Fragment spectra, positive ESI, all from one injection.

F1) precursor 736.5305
86.0973 3
125.0000 8 C2H6O4P+
184.0730 100 C5H15NO4P+
185.0757 60
186.0775 38
361.2754 13 C23H37O3+
376.2618 8
387.2899 4
479.3367 2
497.3450 4
498.3461 3
551.5031 3
595.5125 6 C40H67O3+ loss of C2H8NO4P
734.2270 13
ID: Ion formula probably C42H75NO7P+. Class: Glycerophospholipids. Eluted at 385 s.

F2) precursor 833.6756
124.9979 2
184.0724 100 C5H15NO4P+
185.0746 2
649.5103 2
650.6130 1
651.5265 1
716.5400 1
746.5681 38 C41H81NO8P+ loss of C5H13N
747.5753 1
748.5661 1
774.6143 2
775.5901 3
831.9496 2
833.6689 13 C46H94N2O8P+ precursor
ID: Ion C46H94N2O8P+, likely [M+NH4]+ of C46H90NO8P; structure open. Class: Glycerophospholipids. Eluted at 379 s.

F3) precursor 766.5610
184.0716 9
311.2556 63 C19H35O3+
313.2736 100 C19H37O3+
339.2885 99 C21H39O3+
341.3039 65 C21H41O3+
375.2563 7
577.5156 12 C37H69O4+ loss of C3H12NO6P
625.5148 19 C34H74O7P+ loss of C6H7NO3
713.5049 8
730.5445 5
731.5226 22 C40H76O9P+ loss of H2O + NH3
748.5245 15
749.5345 80 C40H78O10P+ loss of NH3
752.5265 6
ID: Ion C40H81NO10P+, likely [M+NH4]+ of C40H77O10P; structure open. Class: Glycerophospholipids. Eluted at 336 s.

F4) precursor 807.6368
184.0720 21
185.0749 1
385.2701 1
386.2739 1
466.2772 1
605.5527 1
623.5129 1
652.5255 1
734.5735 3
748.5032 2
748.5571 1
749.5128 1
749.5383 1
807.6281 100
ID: Ion formula probably C45H89N2NaO6P+. Another ion of the same compound would help confirm this. Eluted at 390 s.

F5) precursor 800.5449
184.0734 11 C5H15NO4P+
269.2220 3
325.2740 100 C20H37O3+
360.1516 2
361.2749 73 C23H37O3+
392.2899 4 C20H43NO4P+
393.2947 2
611.5009 5
641.5177 3
659.5128 2
765.5105 9 C43H74O9P+ loss of H2O + NH3
782.5271 3
782.5653 8
783.5228 43
ID: Ion formula probably C43H79NO10P+. Eluted at 294 s.

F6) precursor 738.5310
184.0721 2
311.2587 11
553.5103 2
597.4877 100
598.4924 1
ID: Formula candidates: C38H77NO10P+, score 0.26; C45H72NO7+, score 0.16. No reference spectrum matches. Eluted at 346 s.

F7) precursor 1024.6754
264.2670 13 C18H34N+
502.4937 5
520.5084 57
538.5205 12
545.5072 1
682.5611 6 C40H76NO7+
700.5674 3 C40H78NO8+
844.6122 12 C46H86NO12+ loss of C6H12O6
844.6524 2
862.6166 5
862.6500 2
1006.6680 71 C52H96NO17+ loss of H2O
1007.6555 1
1024.6758 100 C52H98NO18+ precursor
ID: [M+H]+ of C52H97NO18; a weak lead is iGb3Cer d18:1/16:0, CCCCCCCCCCCCCC=CC(O)C(COC1OC(CO)C(OC2OC(CO)C(O)C(OC3OC(CO)C(O)C(O)C3O)C2O)C(O)C1O)NC(=O)CCCCCCCCCCCCCCC or something close to it. Class: Sphingolipids. Eluted at 340 s.
Chance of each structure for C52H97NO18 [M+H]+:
CCCCCCCCCCCCCC=CC(O)C(COC1OC(CO)C(OC2OC(CO)C(OC3OC(CO)C(O)C(O)C3O)C(O)C2O)C(O)C1O)NC(=O)CCCCCCCCCCCCCCC (27%)
iGb3Cer d18:1/16:0, CCCCCCCCCCCCCC=CC(O)C(COC1OC(CO)C(OC2OC(CO)C(O)C(OC3OC(CO)C(O)C(O)C3O)C2O)C(O)C1O)NC(=O)CCCCCCCCCCCCCCC (7%)
CCCCCCCCCCCCCC=CC(O)C(COC1OC(COC2OC(COC3OC(CO)C(O)C(O)C3O)C(O)C(O)C2O)C(O)C(O)C1O)NC(=O)CCCCCCCCCCCCCCC (4%)
not listed (62%)

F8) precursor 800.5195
184.0736 2
392.2859 1
393.2934 1
595.4670 1
617.4551 10
641.5092 1
659.5069 1
681.4283 1
696.4539 1
741.4418 13 C41H67NaO8P+ loss of C3H9N
742.5183 1
782.5269 1
782.5887 1
800.5250 100 C44H76NNaO8P+ precursor
ID: A weak lead: PC 36:6, C44H76NO8P, [M+Na]+. Eluted at 310 s.

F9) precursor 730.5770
184.0732 22 C5H15NO4P+
575.5059 17
589.5178 1 C38H69O4+ loss of C3H12NO3P
728.2422 1
730.5710 100 C41H81NO7P+ precursor
ID: Ion C41H81NO7P+, likely [M+H]+ of C41H80NO7P; structure open. Class: Glycerophospholipids. Eluted at 373 s.

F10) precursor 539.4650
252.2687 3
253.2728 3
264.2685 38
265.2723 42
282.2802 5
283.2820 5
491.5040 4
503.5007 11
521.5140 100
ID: Ion formula probably C33H63O5+. Much of the strong signal is not assigned to this ion. Eluted at 410 s.

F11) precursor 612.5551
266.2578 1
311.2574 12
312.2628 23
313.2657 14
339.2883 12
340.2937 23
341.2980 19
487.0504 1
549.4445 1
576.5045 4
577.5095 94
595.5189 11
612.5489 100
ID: No formula scored well. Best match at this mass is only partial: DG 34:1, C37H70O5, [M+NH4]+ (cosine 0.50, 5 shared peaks). Eluted at 446 s.

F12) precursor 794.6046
132.1378 1 C7H18NO+
184.0725 5 C5H15NO4P+
293.2832 1
378.2762 6
389.3050 2 C25H41O3+
405.3362 1 C26H45O3+
406.3072 1
417.3364 15 C27H45O3+
540.3462 1 C29H51NO6P+
653.5771 10
735.6038 1 C45H84O5P+ loss of CHNO2
776.5966 1 C46H83NO6P+ loss of H2O
792.0870 1
794.6151 100
ID: Ion C46H85NO7P+, likely [M+H]+ of C46H84NO7P; structure open. Class: Glycerophospholipids. Eluted at 463 s.

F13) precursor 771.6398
184.0730 10 C5H15NO4P+
185.0763 1
341.3045 3
342.3086 6
343.3129 5
344.3157 2
627.5351 2
628.5383 24
629.5427 22
630.5446 100
ID: A weak lead: SM 39:2;O2, C44H87N2O6P, [M+H]+. Eluted at 412 s.

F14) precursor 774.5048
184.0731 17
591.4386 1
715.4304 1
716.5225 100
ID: Ion formula probably C44H73NO8P+. Eluted at 304 s.

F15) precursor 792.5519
184.0728 12 C5H15NO4P+
339.2898 100 C21H39O3+
385.2743 1
603.5308 8 C39H71O4+ loss of C6H8NO4P
651.5333 1
739.5259 1
757.5410 6
774.5460 1
775.5472 25 C45H78NO7P+•
780.5615 2
781.5545 4
782.5624 2
792.5600 81 C45H79NO8P+ precursor
ID: Ion C45H79NO8P+, likely [M+H]+ of C45H78NO8P; structure open. Class: Glycerophospholipids. This scan alone may not settle the call. Eluted at 334 s.

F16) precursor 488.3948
57.0724 5
57.0804 1
59.0637 4
97.0820 2
215.1263 3
327.2529 100 C19H35O4+ loss of C8H19NO2
347.2880 2
365.3042 5
421.3590 5
453.2765 1
453.3561 6 C27H49O5+ loss of H2O + NH3
453.4042 8
471.3907 8
488.3982 54 C27H54NO6+ precursor
ID: Ion C27H54NO6+, likely [M+NH4]+ of C27H50O6; structure open. Class: Glycerolipids. Eluted at 295 s.

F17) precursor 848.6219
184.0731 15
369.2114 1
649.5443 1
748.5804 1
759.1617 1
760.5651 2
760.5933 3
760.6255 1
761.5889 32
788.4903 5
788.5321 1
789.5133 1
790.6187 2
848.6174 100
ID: Ion formula probably C49H87NO8P+. This scan alone may not settle the call. Eluted at 397 s.

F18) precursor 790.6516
184.0719 3
262.2522 2
264.2687 10 C18H34N+
605.5496 99 C39H73O4+ loss of C9H15NO3
606.5539 2
610.5954 6 C42H76NO+ loss of C6H12O6
612.6077 2
628.6033 2
649.5146 1
732.5589 3
790.6514 100 C48H88NO7+ precursor
ID: A weak lead: HexCer 42:3;O2, C48H89NO8, [M+H-H2O]+. Eluted at 449 s.

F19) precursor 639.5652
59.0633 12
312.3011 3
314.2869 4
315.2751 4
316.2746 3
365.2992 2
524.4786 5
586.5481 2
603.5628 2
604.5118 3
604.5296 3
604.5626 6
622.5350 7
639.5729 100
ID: Mass differences fit NH3 to 622.5350, H2O + NH3 to 604.5296. No formula scored well. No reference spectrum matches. Eluted at 464 s.

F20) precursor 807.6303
184.0736 1
264.2693 2 C18H34N+
265.2690 1
609.5792 2
624.5684 8
626.5815 1
627.5917 6
638.5524 1
666.5537 5
667.5641 2
720.5524 1
748.5599 17 C42H80NNaO6P+ loss of C3H9N
789.6422 15
807.6343 100 C45H89N2NaO6P+ precursor
ID: Likely the lipid SM 40:2;O2 (C45H89N2O6P, [M+Na]+). This scan alone may not settle the call. Eluted at 427 s.

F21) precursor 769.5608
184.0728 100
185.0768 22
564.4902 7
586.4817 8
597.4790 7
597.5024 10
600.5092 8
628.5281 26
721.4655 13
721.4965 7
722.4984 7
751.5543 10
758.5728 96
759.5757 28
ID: The ion is C41H83KN2O6P+. Another ion of the same compound would help confirm this. Eluted at 369 s.

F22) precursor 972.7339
264.2690 10 C18H34N+
282.2814 1
600.5948 1
600.6165 1
612.6052 8 C42H78NO+
630.6167 68 C42H80NO2+
648.6299 14 C42H82NO3+
792.6556 2
792.6826 2
833.6612 1
954.7278 80 C54H100NO12+ loss of H2O
972.7362 100 C54H102NO13+ precursor
ID: A weak lead: Hex2Cer 42:2;O2, C54H101NO13, [M+H]+. Eluted at 458 s.

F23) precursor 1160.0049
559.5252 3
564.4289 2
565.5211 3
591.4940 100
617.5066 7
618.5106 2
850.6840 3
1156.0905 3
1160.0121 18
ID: The ion is C70H136NaO10+. Another ion of the same compound would help confirm this. Eluted at 475 s.

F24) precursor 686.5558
149.0230 5 C8H5O3+
250.2540 28 C17H32N+
264.2693 13 C18H34N+
268.2638 2
279.1602 6 C16H23O4+
391.2857 17
476.4792 3
488.4831 12 C33H62NO+ loss of C6H14O7
490.5167 2
506.4948 46 C33H64NO2+ loss of C6H12O6
524.5042 7 C33H66NO3+ loss of C6H10O5
651.5062 2
668.5413 100 C39H74NO7+ loss of H2O
686.5607 55 C39H76NO8+ precursor
ID: A weak lead: HexCer 33:1;O2, C39H75NO8, [M+H]+. Eluted at 350 s.

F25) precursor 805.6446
125.0007 2
184.0724 100 C5H15NO4P+
185.0777 3
340.2979 3
621.4706 3
622.4880 4
703.5735 6 C39H80N2O6P+ loss of C5H10O2
704.5811 13
705.5879 7 C39H82N2O6P+ loss of C5H8O2
718.5361 44 C39H77NO8P+ loss of C5H13N
746.4615 4
746.5623 5
747.5629 19 C40H80N2O8P+ loss of C4H10
788.5421 3
ID: Ion C44H90N2O8P+, likely [M+NH4]+ of C44H86NO8P; structure open. Eluted at 342 s.

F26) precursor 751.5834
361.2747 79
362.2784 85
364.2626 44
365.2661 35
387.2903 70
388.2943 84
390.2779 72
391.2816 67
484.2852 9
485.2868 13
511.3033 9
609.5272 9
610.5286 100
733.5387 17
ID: Formula candidates: C43H79N2O8+, score 0.11. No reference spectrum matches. Eluted at 401 s.

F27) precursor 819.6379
184.0734 18 C5H15NO4P+
185.0764 2
678.5543 3
760.5807 10 C46H81O6P+•
761.5893 100
ID: A weak lead: SM 43:6;O2, C48H87N2O6P, [M+H]+. Eluted at 395 s.

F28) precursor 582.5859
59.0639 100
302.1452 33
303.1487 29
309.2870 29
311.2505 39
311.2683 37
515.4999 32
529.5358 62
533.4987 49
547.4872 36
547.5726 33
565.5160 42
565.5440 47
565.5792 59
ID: No formula scored well. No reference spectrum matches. Eluted at 448 s.

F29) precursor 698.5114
280.2636 1
290.2860 2 C20H36N+
303.2740 1
311.2581 29 C19H35O3+
337.2769 6 C24H35N+•
362.2444 3 C18H37NO4P+
388.2618 17 C20H39NO4P+
414.2666 1
434.2655 3 C21H41NO6P+
549.4808 1
557.4950 15 C37H65O3+ loss of C2H8NO4P
680.5215 1
681.4650 2
698.5123 100 C39H73NO7P+ precursor
ID: A weak lead: PE O-34:4, C39H72NO7P, [M+H]+. Eluted at 370 s.

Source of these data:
Source: Mus musculus
Study design: Macrophages from wild type and RAGE knockout mice were left untreated or exposed to BSA control, palmitate plus oleate, or conditioned media from adipocytes treated with BSA or palmitate plus oleate. The study examines how fatty acids and genotype affect macrophage lipid levels, with 4 replicates per group.
Sample: treatment: adipocyte conditioned medium, BSA; genotype: wild type; method: QTOF positive mode; material: macrophages
Dataset: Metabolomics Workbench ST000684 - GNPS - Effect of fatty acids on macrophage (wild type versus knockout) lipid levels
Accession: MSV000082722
